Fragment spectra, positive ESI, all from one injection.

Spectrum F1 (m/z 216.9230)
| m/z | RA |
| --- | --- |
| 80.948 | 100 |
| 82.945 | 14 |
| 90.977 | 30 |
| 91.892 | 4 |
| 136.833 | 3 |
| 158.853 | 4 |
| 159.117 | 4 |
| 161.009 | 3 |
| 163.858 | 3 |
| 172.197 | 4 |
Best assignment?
Likely salt cluster ion: C2O2ClF3Na3+. (p = 0.97). It comes off at 242 s.

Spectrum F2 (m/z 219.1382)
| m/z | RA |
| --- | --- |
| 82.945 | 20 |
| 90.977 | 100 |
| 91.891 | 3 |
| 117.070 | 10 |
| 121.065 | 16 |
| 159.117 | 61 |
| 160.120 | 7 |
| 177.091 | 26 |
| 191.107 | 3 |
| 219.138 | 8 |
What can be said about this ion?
Losses from the precursor: C3H6 to 177.091, C2H4O2 to 159.117. Main product ions: 177.091 C11H13O2+, 159.117 C12H15+, 121.065 C8H9O+. Ion C14H19O2+, likely [M+H]+ of C14H18O2; structure open. Much of the strong signal is not assigned to this ion. It comes off at 242 s.

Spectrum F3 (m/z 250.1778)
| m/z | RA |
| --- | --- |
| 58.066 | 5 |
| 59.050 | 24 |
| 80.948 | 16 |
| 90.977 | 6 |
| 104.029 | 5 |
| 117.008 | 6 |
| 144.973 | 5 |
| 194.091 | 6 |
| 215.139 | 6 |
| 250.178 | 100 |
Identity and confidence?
Ion formula C13H25NNaO2+; adduct and structure open. Another ion of the same compound would help confirm this. It comes off at 242 s.

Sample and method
Organism: Homo sapiens
MS platform: Q Exactive
Material: serum
Study: U19 T1000 Serum Untargeted Metabolomics
Tags: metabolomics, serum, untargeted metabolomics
